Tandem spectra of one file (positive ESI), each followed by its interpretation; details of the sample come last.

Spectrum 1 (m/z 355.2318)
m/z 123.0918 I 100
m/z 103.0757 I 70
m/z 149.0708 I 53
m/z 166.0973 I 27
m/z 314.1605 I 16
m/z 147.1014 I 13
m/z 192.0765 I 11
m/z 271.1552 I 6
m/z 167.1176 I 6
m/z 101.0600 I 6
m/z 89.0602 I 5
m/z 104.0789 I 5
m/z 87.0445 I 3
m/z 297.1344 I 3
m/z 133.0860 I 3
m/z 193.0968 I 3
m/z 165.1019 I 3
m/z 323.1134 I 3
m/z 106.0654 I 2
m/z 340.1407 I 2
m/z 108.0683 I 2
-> Composition C16H35O8+; not identified further. Some main peaks are unassigned, so the spectrum may be mixed. RT 2.7 min.

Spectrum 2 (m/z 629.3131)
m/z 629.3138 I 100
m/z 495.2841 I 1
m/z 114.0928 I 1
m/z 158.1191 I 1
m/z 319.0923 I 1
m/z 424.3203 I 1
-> Composition C26H54KO14+; not identified further. This ion alone may not settle the call. RT 2.7 min.

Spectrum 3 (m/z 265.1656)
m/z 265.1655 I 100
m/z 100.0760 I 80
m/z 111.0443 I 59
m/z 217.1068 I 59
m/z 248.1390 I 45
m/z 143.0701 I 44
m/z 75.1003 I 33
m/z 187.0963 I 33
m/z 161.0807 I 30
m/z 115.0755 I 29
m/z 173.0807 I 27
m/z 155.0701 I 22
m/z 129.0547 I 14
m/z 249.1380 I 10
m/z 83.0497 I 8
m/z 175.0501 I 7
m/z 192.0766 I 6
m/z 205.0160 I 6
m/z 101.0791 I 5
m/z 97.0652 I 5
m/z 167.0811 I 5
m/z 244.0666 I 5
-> Best ion formula, uncertain: C13H21N4O2+. Confidence 0.51. RT 2.7 min.
Peak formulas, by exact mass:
  83.0497 C5H7O+
  97.0652 C6H9O+
  100.0760 C5H10NO+
  111.0443 C6H7O2+
  115.0755 C6H11O2+
  167.0811 C8H11N2O2+ loss of C5H10N2
  192.0766 C9H10N3O2+ loss of C4H11N
  248.1390 C13H18N3O2+ loss of NH3
  265.1655 C13H21N4O2+ (precursor)

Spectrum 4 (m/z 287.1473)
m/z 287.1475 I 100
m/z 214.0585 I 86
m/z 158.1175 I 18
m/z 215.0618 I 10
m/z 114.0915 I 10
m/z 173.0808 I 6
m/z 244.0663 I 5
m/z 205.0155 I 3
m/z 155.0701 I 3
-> Best ion formula, uncertain: C13H20N4NaO2+. This ion alone may not settle the call. Confidence 0.69. RT 2.7 min.
Peak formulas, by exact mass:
  114.0915 C6H12NO+
  158.1175 C8H16NO2+
  173.0808 C7H10N4Na+
  214.0585 C9H9N3NaO2+ loss of C4H11N
  287.1475 C13H20N4NaO2+ (precursor)

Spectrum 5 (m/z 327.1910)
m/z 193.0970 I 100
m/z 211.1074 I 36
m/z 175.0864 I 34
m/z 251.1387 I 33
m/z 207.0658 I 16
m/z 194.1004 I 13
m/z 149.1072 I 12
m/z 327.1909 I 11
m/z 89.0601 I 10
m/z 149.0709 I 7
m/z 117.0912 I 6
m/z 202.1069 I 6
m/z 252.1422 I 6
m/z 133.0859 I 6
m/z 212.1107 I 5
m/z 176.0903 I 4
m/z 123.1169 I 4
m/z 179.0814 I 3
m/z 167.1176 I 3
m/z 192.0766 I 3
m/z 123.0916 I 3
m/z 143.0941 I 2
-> Low-mass fragments fit 149.1072 C9H13N2+, 89.0601 C4H9O2+. Tentative formulas, best first: C16H27N2O5+ 0.34. RT 2.7 min.

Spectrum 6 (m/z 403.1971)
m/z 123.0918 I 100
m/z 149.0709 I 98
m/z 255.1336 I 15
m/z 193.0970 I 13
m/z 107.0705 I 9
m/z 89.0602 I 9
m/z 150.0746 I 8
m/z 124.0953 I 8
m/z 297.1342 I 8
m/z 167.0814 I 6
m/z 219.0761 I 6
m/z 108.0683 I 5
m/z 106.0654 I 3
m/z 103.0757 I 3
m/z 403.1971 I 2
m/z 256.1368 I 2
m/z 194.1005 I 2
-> Low-mass fragments fit 123.0918 C7H11N2+, 107.0705 C4H11O3+, 89.0602 C4H9O2+. Tentative formulas, best first: C20H27N4O5+ 0.25. RT 2.7 min.

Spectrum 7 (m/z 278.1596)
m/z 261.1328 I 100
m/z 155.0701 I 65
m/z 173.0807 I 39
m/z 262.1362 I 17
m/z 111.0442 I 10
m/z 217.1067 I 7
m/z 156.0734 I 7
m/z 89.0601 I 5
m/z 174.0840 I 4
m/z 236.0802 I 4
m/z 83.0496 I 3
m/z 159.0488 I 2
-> [M+NH4]+ of C12H20O6; best candidate, uncertain: 1,4,7,10-tetraoxacyclohexadecane-11,16-dione, O=C1CCCCC(=O)OCCOCCOCCO1. Confidence 0.61. RT 2.7 min.
Peak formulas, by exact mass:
  89.0601 C4H9O2+
  111.0442 C6H7O2+
  173.0807 C8H13O4+
  217.1067 C10H17O5+ loss of C2H7NO
  261.1328 C12H21O6+ loss of NH3
Candidates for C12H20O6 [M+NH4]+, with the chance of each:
  1,4,7,10-tetraoxacyclohexadecane-11,16-dione, O=C1CCCCC(=O)OCCOCCOCCO1 (0.61)
  other (0.39)

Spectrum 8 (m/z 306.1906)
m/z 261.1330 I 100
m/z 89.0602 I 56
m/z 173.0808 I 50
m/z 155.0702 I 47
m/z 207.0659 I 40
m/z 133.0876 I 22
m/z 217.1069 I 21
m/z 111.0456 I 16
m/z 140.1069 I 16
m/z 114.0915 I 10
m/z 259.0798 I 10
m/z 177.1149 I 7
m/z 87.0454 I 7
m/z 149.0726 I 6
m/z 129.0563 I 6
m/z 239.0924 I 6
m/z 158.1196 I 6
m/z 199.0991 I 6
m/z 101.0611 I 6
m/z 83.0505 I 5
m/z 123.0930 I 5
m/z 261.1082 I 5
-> Best ion formula, uncertain: C14H28NO6+. A better scan would help confirm this. Confidence 0.51. RT 2.7 min.
Peak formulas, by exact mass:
  89.0602 C4H9O2+
  173.0808 C8H13O4+
  217.1069 C10H17O5+ loss of C4H11NO
  261.1330 C12H21O6+ loss of C2H7N

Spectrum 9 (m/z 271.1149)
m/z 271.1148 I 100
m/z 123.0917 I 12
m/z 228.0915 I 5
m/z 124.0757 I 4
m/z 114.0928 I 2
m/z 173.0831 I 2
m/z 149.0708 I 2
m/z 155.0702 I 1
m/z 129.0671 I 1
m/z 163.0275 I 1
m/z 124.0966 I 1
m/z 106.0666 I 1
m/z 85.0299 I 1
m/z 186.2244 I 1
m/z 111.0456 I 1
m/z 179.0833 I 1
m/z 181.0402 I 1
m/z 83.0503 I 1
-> Composition C11H20NaO6+; not identified further. This ion alone may not settle the call. RT 2.7 min.

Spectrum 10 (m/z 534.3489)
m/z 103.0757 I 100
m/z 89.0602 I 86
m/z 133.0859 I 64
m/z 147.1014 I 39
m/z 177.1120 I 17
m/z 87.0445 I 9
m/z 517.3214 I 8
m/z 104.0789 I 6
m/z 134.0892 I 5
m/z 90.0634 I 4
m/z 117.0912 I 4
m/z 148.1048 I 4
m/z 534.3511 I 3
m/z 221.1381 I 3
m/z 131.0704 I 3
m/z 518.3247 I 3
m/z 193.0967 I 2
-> [M+NH4]+ of C23H48O12, probably COCCOCCOCCOCCOCCOCCOCCOCCOCCOCCOCCO. Class: Organooxygen compounds. Confidence 0.77. RT 2.7 min.
Peak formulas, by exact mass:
  87.0445 C4H7O2+
  89.0602 C4H9O2+
  103.0757 C5H11O2+ (piece *CCOCCOC)
  133.0859 C6H13O3+
  147.1014 C7H15O3+ (piece *CCOCCOCCOC)
  177.1120 C8H17O4+
  517.3214 C23H49O12+ loss of NH3
  534.3511 C23H52NO12+ (precursor)
Candidates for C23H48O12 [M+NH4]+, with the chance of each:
  COCCOCCOCCOCCOCCOCCOCCOCCOCCOCCOCCO (0.77)
  other (0.23)

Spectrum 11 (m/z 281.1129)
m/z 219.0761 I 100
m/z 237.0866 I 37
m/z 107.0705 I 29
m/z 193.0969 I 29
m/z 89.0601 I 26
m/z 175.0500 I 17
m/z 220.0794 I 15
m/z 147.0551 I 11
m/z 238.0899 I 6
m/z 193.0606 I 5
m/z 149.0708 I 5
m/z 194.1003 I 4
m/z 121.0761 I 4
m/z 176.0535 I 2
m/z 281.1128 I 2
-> Tentative formulas, best first: C13H17N2O5+ 0.85. The first would be C13H16N2O5 as [M+H]+. Under C13H17N2O5+: assigned ions: 237.0866 C11H13N2O4+, 219.0761 C11H11N2O3+, 193.0969 C10H13N2O2+, 193.0606 C9H9N2O3+, 175.0500 C9H7N2O2+, 149.0708 C8H9N2O+, 147.0551 C8H7N2O+, 107.0705 C4H11O3+, 89.0601 C4H9O2+. RT 2.7 min.

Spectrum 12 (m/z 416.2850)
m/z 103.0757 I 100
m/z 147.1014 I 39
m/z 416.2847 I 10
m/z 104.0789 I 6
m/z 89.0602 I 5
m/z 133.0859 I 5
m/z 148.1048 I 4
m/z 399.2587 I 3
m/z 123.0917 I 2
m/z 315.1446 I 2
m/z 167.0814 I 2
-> [M+NH4]+ of C18H38O9, probably COCCOCCOCCOCCOCCOCCOCCOCCOC. Confidence 0.79. RT 2.8 min.
Peak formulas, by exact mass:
  89.0602 C4H9O2+ (piece *COCCOC)
  103.0757 C5H11O2+ (piece *CCOCCOC)
  133.0859 C6H13O3+ (piece *COCCOCCOC)
  147.1014 C7H15O3+ (piece *CCOCCOCCOC)
  416.2847 C18H42NO9+ (precursor)
Candidates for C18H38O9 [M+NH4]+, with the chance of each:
  COCCOCCOCCOCCOCCOCCOCCOCCOC (0.79)
  other (0.21)

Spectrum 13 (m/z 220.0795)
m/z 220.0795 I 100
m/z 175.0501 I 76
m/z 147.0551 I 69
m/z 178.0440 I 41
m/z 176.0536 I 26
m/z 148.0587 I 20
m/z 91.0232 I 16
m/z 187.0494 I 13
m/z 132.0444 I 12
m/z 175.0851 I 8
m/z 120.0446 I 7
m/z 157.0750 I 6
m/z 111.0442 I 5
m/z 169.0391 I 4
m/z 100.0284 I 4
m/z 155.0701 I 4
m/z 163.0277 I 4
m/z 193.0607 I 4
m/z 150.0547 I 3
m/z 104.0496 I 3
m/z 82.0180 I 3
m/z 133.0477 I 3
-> Composition C11H11N2O3+; not identified further. The selected precursor is its M+1 isotope peak. Confidence 0.96. RT 2.8 min.

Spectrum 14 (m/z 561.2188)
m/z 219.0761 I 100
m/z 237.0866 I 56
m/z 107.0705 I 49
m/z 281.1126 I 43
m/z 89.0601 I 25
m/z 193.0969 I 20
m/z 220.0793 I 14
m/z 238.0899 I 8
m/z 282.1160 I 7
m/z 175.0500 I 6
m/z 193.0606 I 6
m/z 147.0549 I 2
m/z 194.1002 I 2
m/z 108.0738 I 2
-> Low-mass fragments fit 107.0705 C4H11O3+, 89.0601 C4H9O2+. Commonly read as 89.0601 (polyethylene glycol unit), though other structures fit. RT 2.8 min.

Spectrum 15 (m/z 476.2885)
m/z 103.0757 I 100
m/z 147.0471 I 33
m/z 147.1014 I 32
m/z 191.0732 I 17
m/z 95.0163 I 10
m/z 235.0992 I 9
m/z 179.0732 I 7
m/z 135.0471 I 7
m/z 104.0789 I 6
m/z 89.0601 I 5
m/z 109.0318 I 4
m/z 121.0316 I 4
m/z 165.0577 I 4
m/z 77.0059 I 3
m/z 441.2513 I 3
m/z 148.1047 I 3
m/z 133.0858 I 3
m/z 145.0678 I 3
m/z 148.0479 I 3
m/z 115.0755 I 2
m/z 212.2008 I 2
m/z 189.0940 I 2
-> Best ion formula, uncertain: C20H46NO9S+. Confidence 0.69. RT 2.8 min.
Peak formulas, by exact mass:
  89.0601 C4H9O2+
  95.0163 C2H7O2S+
  103.0757 C5H11O2+
  135.0471 C5H11O2S+
  147.0471 C6H11O2S+
  147.1014 C7H15O3+
  235.0992 C10H19O4S+

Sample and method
Sample origin: Homo sapiens
Mass spectrometer: Q Exactive
Study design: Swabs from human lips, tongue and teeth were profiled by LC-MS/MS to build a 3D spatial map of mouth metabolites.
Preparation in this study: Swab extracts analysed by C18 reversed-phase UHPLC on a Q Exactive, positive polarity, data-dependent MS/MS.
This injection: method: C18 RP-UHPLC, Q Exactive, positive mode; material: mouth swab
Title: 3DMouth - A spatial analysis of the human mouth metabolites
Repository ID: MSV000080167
